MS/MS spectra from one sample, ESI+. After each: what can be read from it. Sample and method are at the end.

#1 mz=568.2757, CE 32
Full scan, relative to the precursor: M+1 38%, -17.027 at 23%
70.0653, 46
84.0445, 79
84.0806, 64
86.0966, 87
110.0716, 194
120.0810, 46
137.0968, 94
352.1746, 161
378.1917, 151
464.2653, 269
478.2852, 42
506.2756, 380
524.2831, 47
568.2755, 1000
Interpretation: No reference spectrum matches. No confident formula. Low-mass fragments fit 120.0810 C8H10N+, 110.0716 C5H8N3+, 86.0966 C5H12N+, 84.0806 C5H10N+, 84.0445 C4H6NO+, 70.0653 C4H8N+. Elutes at 7.4 min.

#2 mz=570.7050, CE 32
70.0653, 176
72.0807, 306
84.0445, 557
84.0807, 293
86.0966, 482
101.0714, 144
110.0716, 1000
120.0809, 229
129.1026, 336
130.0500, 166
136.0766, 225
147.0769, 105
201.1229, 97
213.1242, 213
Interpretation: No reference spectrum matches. No confident formula. Low-mass fragments fit 147.0769 C5H11N2O3+, 130.0500 C5H8NO3+, 129.1026 C6H13N2O+, 120.0809 C8H10N+, 110.0716 C5H8N3+, 101.0714 C4H9N2O+, 86.0966 C5H12N+, 84.0807 C5H10N+, 84.0445 C4H6NO+, 72.0807 C4H10N+, 70.0653 C4H8N+. Elutes at 7.5 min.

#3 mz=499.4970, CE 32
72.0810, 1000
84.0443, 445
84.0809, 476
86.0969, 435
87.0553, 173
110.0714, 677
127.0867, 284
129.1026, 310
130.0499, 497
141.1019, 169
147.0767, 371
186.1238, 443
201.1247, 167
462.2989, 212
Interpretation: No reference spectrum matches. No confident formula. Low-mass fragments fit 147.0767 C5H11N2O3+, 130.0499 C5H8NO3+, 129.1026 C6H13N2O+, 127.0867 C6H11N2O+, 110.0714 C5H8N3+, 87.0553 C3H7N2O+, 86.0969 C5H12N+, 84.0809 C5H10N+, 84.0443 C4H6NO+, 72.0810 C4H10N+. The spectrum may be mixed. Elutes at 7.5 min.

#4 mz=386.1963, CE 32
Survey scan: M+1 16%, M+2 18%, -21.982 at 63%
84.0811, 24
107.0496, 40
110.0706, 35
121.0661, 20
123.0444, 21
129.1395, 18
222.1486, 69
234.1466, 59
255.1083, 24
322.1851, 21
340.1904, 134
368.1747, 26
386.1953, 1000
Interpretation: Ion formula C22H28NO5+; adduct and structure open. This scan alone may not settle the call. Estimated probability 0.92. Elutes at 7.5 min.
Peak assignments: 84.0811 = C5H10N+ | 107.0496 = C7H7O+ | 123.0444 = C7H7O2+ | 222.1486 = C13H20NO2+ | 340.1904 = C21H26NO3+ | 386.1953 = precursor

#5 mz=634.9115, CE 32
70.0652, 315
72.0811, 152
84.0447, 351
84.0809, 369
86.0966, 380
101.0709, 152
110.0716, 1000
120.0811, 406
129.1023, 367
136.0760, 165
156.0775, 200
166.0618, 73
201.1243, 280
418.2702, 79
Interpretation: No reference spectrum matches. No confident formula. Low-mass fragments fit 136.0760 C8H10NO+, 129.1023 C6H13N2O+, 120.0811 C8H10N+, 110.0716 C5H8N3+, 101.0709 C4H9N2O+, 86.0966 C5H12N+, 84.0809 C5H10N+, 84.0447 C4H6NO+, 72.0811 C4H10N+, 70.0652 C4H8N+. Elutes at 7.5 min.

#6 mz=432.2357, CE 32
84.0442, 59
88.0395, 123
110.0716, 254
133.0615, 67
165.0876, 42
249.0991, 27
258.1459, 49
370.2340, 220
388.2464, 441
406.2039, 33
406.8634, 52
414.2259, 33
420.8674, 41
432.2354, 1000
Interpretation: C22H35NNaO6+; most likely C22H35NO6 as [M+Na]+. No structure assigned. This scan alone may not settle the call. Estimated probability 0.91. The spectrum may be mixed. Elutes at 7.5 min.
Peak assignments: 84.0442 = C4H6NO+ | 88.0395 = C3H6NO2+ | 258.1459 = C14H21NNaO2+ | 388.2464 = C21H35NNaO4+ | 414.2259 = C22H33NNaO5+ | 432.2354 = precursor

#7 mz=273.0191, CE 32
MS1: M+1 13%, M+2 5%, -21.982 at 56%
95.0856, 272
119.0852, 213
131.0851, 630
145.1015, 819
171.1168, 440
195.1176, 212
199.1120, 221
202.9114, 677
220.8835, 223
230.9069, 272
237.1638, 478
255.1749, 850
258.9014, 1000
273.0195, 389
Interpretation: Ion formula C12H10NaO4S+; adduct and structure open. This ion alone may not settle the call. Elutes at 7.5 min.

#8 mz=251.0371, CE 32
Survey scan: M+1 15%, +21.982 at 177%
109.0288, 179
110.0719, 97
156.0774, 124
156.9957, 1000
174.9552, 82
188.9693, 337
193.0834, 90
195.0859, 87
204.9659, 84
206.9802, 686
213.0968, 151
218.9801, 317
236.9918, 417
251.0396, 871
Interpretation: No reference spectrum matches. No confident formula. Low-mass fragments fit 109.0288 C6H5O2+. Elutes at 7.5 min.

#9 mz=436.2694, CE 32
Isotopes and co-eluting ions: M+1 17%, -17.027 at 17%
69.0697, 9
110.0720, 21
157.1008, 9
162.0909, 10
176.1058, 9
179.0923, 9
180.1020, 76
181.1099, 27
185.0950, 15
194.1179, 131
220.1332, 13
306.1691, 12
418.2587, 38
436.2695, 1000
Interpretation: Tentative composition C24H38NO6+. Estimated probability 0.50. Elutes at 7.5 min.
Candidates for C24H37NO6 [M+H]+, with the chance of each: CCC(CC1(C)CC(CC)C(C(CC)c2cc[n+](C)cc2C(=O)[O-])O1)C(O)CC(=O)O, p=0.13 | not listed, p=0.87
Peak assignments: 69.0697 = C5H9+ | 157.1008 = C12H13+ | 162.0909 = C10H12NO+ | 179.0923 = C7H15O5+ | 180.1020 = C10H14NO2+ | 181.1099 = C10H15NO2+• | 194.1179 = C11H16NO2+ | 220.1332 = C13H18NO2+ | 418.2587 = C24H36NO5+ | 436.2695 = precursor

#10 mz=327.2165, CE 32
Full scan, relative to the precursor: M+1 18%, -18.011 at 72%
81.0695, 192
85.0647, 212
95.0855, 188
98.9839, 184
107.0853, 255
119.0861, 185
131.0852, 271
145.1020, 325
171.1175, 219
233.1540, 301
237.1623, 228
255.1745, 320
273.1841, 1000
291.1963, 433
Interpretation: C18H31O5+; most likely C18H30O5 as [M+H]+. No structure assigned. Estimated probability 0.92. Elutes at 7.6 min.
Peak assignments: 81.0695 = C6H9+ | 85.0647 = C5H9O+ | 95.0855 = C7H11+ | 107.0853 = C8H11+ | 119.0861 = C9H11+ | 131.0852 = C10H11+ | 145.1020 = C11H13+ | 171.1175 = C13H15+ | 233.1540 = C15H21O2+ | 255.1745 = C18H23O+ | 291.1963 = C18H27O3+

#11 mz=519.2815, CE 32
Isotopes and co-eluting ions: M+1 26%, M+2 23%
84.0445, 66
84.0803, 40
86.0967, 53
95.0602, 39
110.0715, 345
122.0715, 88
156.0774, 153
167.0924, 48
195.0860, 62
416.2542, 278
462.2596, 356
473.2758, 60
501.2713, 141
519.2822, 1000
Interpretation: Tentative composition C26H39N4O7+. The call may need more than this one scan. Estimated probability 0.75. Elutes at 7.6 min.
Peak assignments: 84.0445 = C4H6NO+ | 84.0803 = C5H10N+ | 86.0967 = C5H12N+ | 95.0602 = C5H7N2+ | 110.0715 = C5H8N3+ | 122.0715 = C6H8N3+ | 156.0774 = C6H10N3O2+ | 195.0860 = C7H15O6+ | 416.2542 = C23H34N3O4+ | 462.2596 = C24H36N3O6+ | 473.2758 = C25H37N4O5+ | 501.2713 = C26H37N4O6+ | 519.2822 = precursor

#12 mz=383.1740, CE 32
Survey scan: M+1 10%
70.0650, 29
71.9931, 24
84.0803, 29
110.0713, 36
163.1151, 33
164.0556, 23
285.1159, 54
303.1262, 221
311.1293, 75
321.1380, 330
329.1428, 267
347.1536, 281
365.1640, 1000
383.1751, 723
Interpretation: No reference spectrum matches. No confident formula. Mass differences fit H2O to 365.1640, 2 H2O to 347.1536, 3 H2O to 329.1428. Elutes at 7.6 min.

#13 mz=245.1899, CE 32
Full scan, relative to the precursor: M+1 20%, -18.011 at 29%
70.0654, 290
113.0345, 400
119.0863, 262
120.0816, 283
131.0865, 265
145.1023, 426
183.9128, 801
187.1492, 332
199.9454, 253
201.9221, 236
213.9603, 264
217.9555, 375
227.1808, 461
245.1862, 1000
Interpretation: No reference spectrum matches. No confident formula. Elutes at 7.6 min.

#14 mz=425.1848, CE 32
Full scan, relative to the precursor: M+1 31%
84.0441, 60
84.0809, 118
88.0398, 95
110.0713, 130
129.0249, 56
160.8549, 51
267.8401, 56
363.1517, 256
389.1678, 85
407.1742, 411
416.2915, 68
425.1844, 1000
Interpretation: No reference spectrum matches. No confident formula. Mass differences fit H2O to 407.1742. Low-mass fragments fit 110.0713 C5H8N3+, 88.0398 C3H6NO2+, 84.0809 C5H10N+, 84.0441 C4H6NO+. Elutes at 7.6 min.

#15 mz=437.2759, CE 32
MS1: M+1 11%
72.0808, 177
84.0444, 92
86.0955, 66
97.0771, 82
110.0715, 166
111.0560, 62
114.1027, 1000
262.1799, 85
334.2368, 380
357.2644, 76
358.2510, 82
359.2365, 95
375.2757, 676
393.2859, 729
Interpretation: Tentative composition C22H37N4O5+. Estimated probability 0.61. Elutes at 7.6 min.
Peak assignments: 72.0808 = C4H10N+ | 84.0444 = C4H6NO+ | 97.0771 = C5H9N2+ | 110.0715 = C5H8N3+ | 111.0560 = C5H7N2O+ | 114.1027 = C5H12N3+ | 262.1799 = C16H24NO2+ | 375.2757 = C21H35N4O2+ | 393.2859 = C21H37N4O3+

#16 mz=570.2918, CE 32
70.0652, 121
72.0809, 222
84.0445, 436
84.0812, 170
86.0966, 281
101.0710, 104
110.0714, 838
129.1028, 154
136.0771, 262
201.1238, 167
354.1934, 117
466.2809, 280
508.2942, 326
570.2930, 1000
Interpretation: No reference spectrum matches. Tentative formulas, best first: C29H40N5O7+ 0.16. Low-mass fragments fit 129.1028 C6H13N2O+, 110.0714 C5H8N3+, 101.0710 C4H9N2O+, 86.0966 C5H12N+, 84.0812 C5H10N+, 84.0445 C4H6NO+, 72.0809 C4H10N+, 70.0652 C4H8N+. The spectrum may be mixed. Elutes at 7.6 min.

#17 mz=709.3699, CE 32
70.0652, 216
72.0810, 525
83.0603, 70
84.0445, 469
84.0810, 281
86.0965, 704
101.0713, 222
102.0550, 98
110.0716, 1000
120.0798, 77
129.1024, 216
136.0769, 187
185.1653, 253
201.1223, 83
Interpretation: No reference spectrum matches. No confident formula. Low-mass fragments fit 129.1024 C6H13N2O+, 110.0716 C5H8N3+, 102.0550 C4H8NO2+, 101.0713 C4H9N2O+, 86.0965 C5H12N+, 84.0810 C5H10N+, 84.0445 C4H6NO+, 83.0603 C4H7N2+, 72.0810 C4H10N+, 70.0652 C4H8N+. Elutes at 7.6 min.

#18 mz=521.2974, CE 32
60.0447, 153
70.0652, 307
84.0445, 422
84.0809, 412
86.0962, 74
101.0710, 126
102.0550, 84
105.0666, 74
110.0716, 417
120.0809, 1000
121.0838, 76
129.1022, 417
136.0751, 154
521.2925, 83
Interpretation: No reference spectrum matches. Tentative formulas, best first: C26H41N4O7+ 0.24. Low-mass fragments fit 129.1022 C6H13N2O+, 120.0809 C8H10N+, 110.0716 C5H8N3+, 102.0550 C4H8NO2+, 101.0710 C4H9N2O+, 86.0962 C5H12N+, 84.0809 C5H10N+, 84.0445 C4H6NO+, 70.0652 C4H8N+, 60.0447 C2H6NO+. Elutes at 7.6 min.

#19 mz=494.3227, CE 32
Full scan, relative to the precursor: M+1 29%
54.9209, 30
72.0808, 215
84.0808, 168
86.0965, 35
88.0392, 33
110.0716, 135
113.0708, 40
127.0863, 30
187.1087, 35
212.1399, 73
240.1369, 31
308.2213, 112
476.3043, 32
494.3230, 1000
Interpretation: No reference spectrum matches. Tentative formulas, best first: C26H44N3O6+ 0.43. Low-mass fragments fit 127.0863 C6H11N2O+, 113.0708 C5H9N2O+, 110.0716 C5H8N3+, 88.0392 C3H6NO2+, 86.0965 C5H12N+, 84.0808 C5H10N+, 72.0808 C4H10N+. Elutes at 7.6 min.

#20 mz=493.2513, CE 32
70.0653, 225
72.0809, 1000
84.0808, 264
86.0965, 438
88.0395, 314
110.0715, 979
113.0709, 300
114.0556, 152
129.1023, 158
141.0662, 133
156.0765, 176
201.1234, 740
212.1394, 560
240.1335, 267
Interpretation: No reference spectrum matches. No confident formula. Low-mass fragments fit 156.0765 C6H10N3O2+, 141.0662 C6H9N2O2+, 129.1023 C6H13N2O+, 114.0556 C5H8NO2+, 113.0709 C5H9N2O+, 110.0715 C5H8N3+, 88.0395 C3H6NO2+, 86.0965 C5H12N+, 84.0808 C5H10N+, 72.0809 C4H10N+, 70.0653 C4H8N+. The spectrum may be mixed. Elutes at 7.6 min.

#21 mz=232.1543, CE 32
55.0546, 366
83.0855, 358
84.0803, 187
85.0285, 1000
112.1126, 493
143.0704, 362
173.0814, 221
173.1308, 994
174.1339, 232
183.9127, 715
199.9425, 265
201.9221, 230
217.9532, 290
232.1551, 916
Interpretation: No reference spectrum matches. No confident formula. Low-mass fragments fit 173.0814 C8H13O4+, 143.0704 C7H11O3+, 112.1126 C7H14N+, 85.0285 C4H5O2+, 83.0855 C6H11+, 55.0546 C4H7+. The spectrum may be mixed. Elutes at 7.6 min.

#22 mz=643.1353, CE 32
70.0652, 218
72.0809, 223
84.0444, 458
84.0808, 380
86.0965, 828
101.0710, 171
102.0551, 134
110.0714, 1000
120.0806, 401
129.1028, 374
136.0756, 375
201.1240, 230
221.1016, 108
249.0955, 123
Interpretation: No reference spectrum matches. No confident formula. Low-mass fragments fit 136.0756 C8H10NO+, 129.1028 C6H13N2O+, 120.0806 C8H10N+, 110.0714 C5H8N3+, 102.0551 C4H8NO2+, 101.0710 C4H9N2O+, 86.0965 C5H12N+, 84.0808 C5H10N+, 84.0444 C4H6NO+, 72.0809 C4H10N+, 70.0652 C4H8N+. The spectrum may be mixed. Elutes at 7.6 min.

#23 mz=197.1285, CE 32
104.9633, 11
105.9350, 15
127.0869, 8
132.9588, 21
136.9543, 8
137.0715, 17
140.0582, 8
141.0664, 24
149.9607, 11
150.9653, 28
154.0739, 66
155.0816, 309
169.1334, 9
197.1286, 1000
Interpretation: C10H17N2O2+; most likely C10H16N2O2 as [M+H]+. No structure assigned. Estimated probability 0.89. The spectrum may be mixed. Elutes at 7.7 min.
Peak assignments: 137.0715 = C7H9N2O+ | 141.0664 = C6H9N2O2+ | 154.0739 = C7H10N2O2+• | 155.0816 = C7H11N2O2+ | 197.1286 = precursor

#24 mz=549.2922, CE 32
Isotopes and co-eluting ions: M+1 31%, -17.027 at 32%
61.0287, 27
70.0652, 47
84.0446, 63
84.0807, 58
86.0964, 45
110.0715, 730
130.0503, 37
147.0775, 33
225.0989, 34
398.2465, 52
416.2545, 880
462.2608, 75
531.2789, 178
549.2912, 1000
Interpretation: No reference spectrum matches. Tentative formulas, best first: C27H41N4O8+ 0.76. If right, neutral C27H40N4O8, [M+H]+. Assuming C27H41N4O8+: main product ions: 462.2608 C24H36N3O6+, 416.2545 C23H34N3O4+, 130.0503 C5H8NO3+, 110.0715 C5H8N3+, 86.0964 C5H12N+, 84.0807 C5H10N+, 84.0446 C4H6NO+, 70.0652 C4H8N+. Elutes at 7.7 min.

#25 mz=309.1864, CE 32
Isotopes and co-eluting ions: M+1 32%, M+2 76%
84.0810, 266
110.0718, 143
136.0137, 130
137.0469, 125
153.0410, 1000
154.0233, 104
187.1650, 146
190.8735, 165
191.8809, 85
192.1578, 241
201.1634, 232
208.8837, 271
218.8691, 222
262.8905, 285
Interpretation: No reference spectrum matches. No confident formula. Low-mass fragments fit 110.0718 C5H8N3+, 84.0810 C5H10N+. Elutes at 7.7 min.

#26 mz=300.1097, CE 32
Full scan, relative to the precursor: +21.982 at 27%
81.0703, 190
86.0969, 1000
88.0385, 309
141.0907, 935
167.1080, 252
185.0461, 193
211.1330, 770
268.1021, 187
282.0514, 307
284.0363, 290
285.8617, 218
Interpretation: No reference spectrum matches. No confident formula. Low-mass fragments fit 141.0907 C8H13O2+, 86.0969 C5H12N+, 81.0703 C6H9+. Elutes at 7.7 min.

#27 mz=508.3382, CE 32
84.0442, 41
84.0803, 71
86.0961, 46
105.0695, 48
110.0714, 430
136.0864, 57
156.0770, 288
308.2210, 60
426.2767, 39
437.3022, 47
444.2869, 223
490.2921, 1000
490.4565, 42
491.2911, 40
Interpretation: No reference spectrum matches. No confident formula. Low-mass fragments fit 156.0770 C6H10N3O2+, 110.0714 C5H8N3+, 84.0803 C5H10N+. The spectrum may be mixed. Elutes at 7.7 min.

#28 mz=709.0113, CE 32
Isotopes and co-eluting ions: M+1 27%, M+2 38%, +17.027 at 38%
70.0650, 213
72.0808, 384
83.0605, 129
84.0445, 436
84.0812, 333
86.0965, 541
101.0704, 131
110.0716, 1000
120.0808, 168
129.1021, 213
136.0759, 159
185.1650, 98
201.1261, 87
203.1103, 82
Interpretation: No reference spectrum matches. No confident formula. Low-mass fragments fit 136.0759 C8H10NO+, 129.1021 C6H13N2O+, 120.0808 C8H10N+, 110.0716 C5H8N3+, 86.0965 C5H12N+, 84.0812 C5H10N+, 84.0445 C4H6NO+, 83.0605 C4H7N2+, 72.0808 C4H10N+, 70.0650 C4H8N+. Elutes at 7.7 min.

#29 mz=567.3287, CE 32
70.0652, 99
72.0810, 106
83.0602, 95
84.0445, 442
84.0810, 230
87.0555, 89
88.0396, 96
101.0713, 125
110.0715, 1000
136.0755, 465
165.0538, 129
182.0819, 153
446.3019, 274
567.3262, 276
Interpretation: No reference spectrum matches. Tentative formulas, best first: C30H43N6O5+ 0.09. Low-mass fragments fit 136.0755 C8H10NO+, 110.0715 C5H8N3+, 101.0713 C4H9N2O+, 88.0396 C3H6NO2+, 87.0555 C3H7N2O+, 84.0810 C5H10N+, 84.0445 C4H6NO+, 83.0602 C4H7N2+, 72.0810 C4H10N+, 70.0652 C4H8N+. The spectrum may be mixed. Elutes at 7.7 min.

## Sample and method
Source: Homo sapiens
Instrument: Thermo Q Exactive HF-X Orbitrap
Study design: Pilot study testing the feasibility of untargeted metabolomics on human seminal plasma from a cohort on environmental effects on sperm and development. Samples are grouped by semen quality and live birth outcome, alongside NIST plasma reference material and pooled QC samples.
Material: seminal plasma
Birth outcome: Live birth
Clinical group: low semen quality
This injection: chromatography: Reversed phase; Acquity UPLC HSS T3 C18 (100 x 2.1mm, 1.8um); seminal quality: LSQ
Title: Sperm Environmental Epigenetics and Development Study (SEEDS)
